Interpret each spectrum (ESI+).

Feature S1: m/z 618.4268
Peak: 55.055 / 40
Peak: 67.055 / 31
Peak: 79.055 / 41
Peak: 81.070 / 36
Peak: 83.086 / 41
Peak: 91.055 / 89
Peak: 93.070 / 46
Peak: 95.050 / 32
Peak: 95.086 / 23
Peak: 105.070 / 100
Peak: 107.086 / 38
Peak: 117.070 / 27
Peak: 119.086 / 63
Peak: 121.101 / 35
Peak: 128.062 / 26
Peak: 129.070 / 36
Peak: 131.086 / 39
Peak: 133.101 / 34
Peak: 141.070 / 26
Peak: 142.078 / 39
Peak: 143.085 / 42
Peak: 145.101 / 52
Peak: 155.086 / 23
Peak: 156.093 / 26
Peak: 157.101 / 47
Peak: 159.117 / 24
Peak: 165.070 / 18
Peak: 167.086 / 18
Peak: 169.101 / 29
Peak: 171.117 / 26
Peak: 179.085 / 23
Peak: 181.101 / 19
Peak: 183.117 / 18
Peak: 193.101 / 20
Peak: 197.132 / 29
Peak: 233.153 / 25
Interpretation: Fragments with one fitting formula: 169.101 C13H13+, 159.117 C12H15+, 157.101 C12H13+, 155.086 C12H11+, 145.101 C11H13+, 143.085 C11H11+, 141.070 C11H9+, 133.101 C10H13+, 131.086 C10H11+, 129.070 C10H9+, 121.101 C9H13+, 119.086 C9H11+, 117.070 C9H9+, 107.086 C8H11+, 105.070 C8H9+, 95.086 C7H11+, 95.050 C6H7O+, 93.070 C7H9+, 91.055 C7H7+, 83.086 C6H11+, 81.070 C6H9+, 79.055 C6H7+, 67.055 C5H7+, 55.055 C4H7+. Often a marker: 91.055 (benzyl or tropylium); isomers are possible. Tentative formulas, best first: C36H61NO5P+ (100% of fragment height). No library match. RT 14.5 min.

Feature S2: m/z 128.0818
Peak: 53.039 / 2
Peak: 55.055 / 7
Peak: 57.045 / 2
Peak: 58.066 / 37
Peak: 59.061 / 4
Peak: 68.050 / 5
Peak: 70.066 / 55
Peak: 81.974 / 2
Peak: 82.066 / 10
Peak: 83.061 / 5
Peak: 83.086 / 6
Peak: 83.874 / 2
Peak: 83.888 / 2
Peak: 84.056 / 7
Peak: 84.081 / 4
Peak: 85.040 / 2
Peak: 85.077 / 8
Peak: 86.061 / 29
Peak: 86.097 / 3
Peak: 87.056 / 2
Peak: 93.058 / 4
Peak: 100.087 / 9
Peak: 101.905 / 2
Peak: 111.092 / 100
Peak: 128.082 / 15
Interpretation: Tentative composition C5H10N3O+. RT 14.6 min.
Annotated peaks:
  128.082 C5H10N3O+ precursor
  100.087 C4H10N3+ (loss of CO)
  86.061 C4H8NO+ (loss of CH2N2)
  85.077 C4H9N2+ (loss of HNCO)
  84.056 C3H6N3+ (loss of C2H4O)
  83.061 C4H7N2+ (loss of CH3NO)
  70.066 C4H8N+ (loss of CH2N2O)
  68.050 C4H6N+ (loss of CH4N2O)
  59.061 C2H7N2+ (loss of C3H3NO)
  58.066 C3H8N+ (loss of C2H2N2O)
  55.055 C4H7+ (loss of CH3N3O)

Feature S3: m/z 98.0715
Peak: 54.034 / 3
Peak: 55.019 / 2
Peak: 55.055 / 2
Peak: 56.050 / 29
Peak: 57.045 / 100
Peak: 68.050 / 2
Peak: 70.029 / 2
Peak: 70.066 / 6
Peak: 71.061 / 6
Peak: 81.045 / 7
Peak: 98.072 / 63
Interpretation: Tentative composition C4H8N3+. RT 14.6 min.
Annotated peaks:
  98.072 C4H8N3+ precursor
  81.045 C4H5N2+ (loss of NH3)
  71.061 C3H7N2+ (loss of HCN)
  57.045 C2H5N2+ (loss of C2H3N)
  56.050 C3H6N+ (loss of CH2N2)

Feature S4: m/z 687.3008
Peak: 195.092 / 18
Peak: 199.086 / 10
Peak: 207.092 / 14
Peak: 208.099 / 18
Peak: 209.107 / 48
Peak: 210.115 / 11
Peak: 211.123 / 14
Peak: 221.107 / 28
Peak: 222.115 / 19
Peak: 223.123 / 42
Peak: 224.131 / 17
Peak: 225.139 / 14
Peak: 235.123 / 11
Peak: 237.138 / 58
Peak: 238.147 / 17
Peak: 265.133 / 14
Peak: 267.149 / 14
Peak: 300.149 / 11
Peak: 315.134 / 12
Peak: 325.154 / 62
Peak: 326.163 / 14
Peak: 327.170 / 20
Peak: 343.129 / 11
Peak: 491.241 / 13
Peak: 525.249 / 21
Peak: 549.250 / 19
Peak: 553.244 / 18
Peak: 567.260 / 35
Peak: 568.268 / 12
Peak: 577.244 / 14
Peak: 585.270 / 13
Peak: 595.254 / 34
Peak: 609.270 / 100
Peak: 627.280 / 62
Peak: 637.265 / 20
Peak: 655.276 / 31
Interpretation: Tentative composition C37H43N4O9+. RT 14.6 min.
Annotated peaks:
  655.276 C36H39N4O8+ (loss of CH4O)
  595.254 C31H37N3O9+•
  577.244 C33H37O9+ (loss of C4H6N4)
  491.241 C25H35N2O8+ (loss of C12H8N2O)
  343.129 C18H19N2O5+
  327.170 C19H23N2O3+
  326.163 C19H22N2O3+•
  325.154 C19H21N2O3+
  315.134 C17H19N2O4+
  267.149 C17H19N2O+
  265.133 C17H17N2O+
  238.147 C16H18N2+•
  237.138 C16H17N2+
  235.123 C16H15N2+
  225.139 C15H17N2+
  224.131 C15H16N2+•
  223.123 C15H15N2+
  222.115 C15H14N2+•
  221.107 C15H13N2+
  211.123 C14H15N2+
  210.115 C14H14N2+•
  209.107 C14H13N2+
  208.099 C14H12N2+•
  207.092 C14H11N2+
  199.086 C12H11N2O+
  195.092 C13H11N2+

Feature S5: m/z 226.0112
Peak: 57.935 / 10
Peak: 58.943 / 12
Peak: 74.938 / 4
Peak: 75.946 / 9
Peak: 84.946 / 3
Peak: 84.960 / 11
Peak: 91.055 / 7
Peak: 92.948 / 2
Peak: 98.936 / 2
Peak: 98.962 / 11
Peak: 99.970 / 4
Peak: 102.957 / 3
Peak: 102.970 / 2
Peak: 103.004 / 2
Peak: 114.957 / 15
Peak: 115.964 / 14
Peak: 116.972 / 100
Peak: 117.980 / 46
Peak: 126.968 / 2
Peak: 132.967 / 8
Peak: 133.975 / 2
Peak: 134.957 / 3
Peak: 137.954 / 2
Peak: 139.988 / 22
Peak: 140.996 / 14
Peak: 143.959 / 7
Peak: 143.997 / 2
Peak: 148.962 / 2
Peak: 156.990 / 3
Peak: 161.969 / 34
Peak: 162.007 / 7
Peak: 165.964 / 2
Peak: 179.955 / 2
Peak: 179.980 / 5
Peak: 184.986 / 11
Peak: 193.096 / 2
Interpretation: Reads as inorganic or metal-containing ion. RT 14.6 min.

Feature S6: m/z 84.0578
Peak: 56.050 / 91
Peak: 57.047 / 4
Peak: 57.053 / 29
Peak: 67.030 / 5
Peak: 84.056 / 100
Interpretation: Ion C3H6N3+, likely [M+H]+ of C3H5N3; structure open. RT 14.6 min.

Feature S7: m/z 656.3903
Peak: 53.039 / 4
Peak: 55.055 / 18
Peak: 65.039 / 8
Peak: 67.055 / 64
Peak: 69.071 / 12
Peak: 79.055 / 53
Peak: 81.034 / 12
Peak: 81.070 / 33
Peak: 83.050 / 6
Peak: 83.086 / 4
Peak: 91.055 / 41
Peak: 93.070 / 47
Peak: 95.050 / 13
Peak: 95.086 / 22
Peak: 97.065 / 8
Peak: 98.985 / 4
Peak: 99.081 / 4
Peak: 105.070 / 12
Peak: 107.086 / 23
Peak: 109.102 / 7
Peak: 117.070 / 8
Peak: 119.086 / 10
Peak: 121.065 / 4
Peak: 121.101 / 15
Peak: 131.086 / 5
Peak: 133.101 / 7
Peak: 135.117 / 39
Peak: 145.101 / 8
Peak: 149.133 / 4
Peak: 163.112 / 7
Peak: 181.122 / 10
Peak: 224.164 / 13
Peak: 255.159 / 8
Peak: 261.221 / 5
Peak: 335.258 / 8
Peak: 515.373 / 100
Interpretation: Tentative composition C34H59NO9P+. RT 14.6 min.
Annotated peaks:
  255.159 C14H23O4+
  224.164 C13H22NO2+
  181.122 C11H17O2+
  163.112 C11H15O+
  145.101 C11H13+
  135.117 C10H15+
  133.101 C10H13+
  131.086 C10H11+
  121.101 C9H13+
  119.086 C9H11+
  117.070 C9H9+
  109.102 C8H13+
  107.086 C8H11+
  105.070 C8H9+
  97.065 C6H9O+
  95.086 C7H11+
  95.050 C6H7O+
  93.070 C7H9+
  91.055 C7H7+
  83.086 C6H11+
  83.050 C5H7O+
  81.070 C6H9+
  81.034 C5H5O+
  79.055 C6H7+
  69.071 C5H9+
  67.055 C5H7+
  65.039 C5H5+
  55.055 C4H7+
  53.039 C4H5+

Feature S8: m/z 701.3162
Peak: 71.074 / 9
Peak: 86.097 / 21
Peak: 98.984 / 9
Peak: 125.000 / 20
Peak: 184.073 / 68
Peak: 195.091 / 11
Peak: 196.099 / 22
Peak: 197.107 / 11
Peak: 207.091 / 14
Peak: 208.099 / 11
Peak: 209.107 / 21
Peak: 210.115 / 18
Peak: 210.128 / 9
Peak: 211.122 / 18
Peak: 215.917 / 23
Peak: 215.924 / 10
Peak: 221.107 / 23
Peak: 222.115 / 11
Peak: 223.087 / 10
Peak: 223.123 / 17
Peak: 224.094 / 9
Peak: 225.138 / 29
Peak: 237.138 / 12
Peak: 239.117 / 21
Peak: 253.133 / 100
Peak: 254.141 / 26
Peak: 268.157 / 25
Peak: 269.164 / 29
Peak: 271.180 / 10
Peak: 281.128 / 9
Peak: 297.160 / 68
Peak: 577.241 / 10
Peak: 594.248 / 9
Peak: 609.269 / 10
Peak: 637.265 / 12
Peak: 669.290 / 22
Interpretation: Fragments with one fitting formula: 86.097 C5H12N+. No formula scored well. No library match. RT 14.6 min.

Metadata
Organism or sample type: Arabidopsis thaliana
Instrument: Q Exactive
Study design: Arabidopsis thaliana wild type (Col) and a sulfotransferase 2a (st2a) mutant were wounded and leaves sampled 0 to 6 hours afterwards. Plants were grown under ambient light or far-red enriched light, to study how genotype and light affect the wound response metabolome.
Time: 0 h after wounding
Method: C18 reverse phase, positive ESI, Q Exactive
Setting: ambient light
Material: leaves
Extract: methanol-water (1:1)
Treatment: wounding
Genotype: sulfotransferase 2a mutant
Study: Athaliana WT mutant 0-6h positive mode
